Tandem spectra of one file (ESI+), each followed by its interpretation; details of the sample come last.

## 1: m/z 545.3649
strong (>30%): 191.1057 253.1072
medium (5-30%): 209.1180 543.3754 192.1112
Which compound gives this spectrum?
Tentative formulas, best first: C28H53N2O6S+ (score 0.12, explains 86%). Retention time: 23.7 min.

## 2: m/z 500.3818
strong (>30%): 117.0918 [C6H13O2+] 175.1343 [C9H19O3+]
medium (5-30%): 177.1380 211.0994 [C11H15O4+]
What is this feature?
Ion formula probably C24H54NO9+. Estimated probability 0.81. Retention time: 23.8 min.

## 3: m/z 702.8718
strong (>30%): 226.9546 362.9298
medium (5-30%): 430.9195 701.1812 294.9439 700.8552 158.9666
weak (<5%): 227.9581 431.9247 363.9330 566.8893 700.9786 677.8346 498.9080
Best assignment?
Reads as salt cluster ion (C10H6O16F6Na9+). Estimated probability 0.91. Retention time: 29.0 min.

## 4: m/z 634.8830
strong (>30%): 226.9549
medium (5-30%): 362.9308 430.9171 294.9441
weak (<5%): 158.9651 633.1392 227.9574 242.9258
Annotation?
Likely inorganic or metal-containing ion. Estimated probability 0.80. Retention time: 29.1 min.

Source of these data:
Organism: Desmonostoc sp.
MS platform: impact
Preparation in this study: Cyanobacterial extracts fractionated by activity-guided chromatography; bioactive fractions analysed by LC-HRMS/MS (Bruker impact QTOF) and GNPS dereplication.
This injection: strain: Cc2 (strain 142); fraction: BB5
Study: Fractionation of strain 142 and 5
Accession: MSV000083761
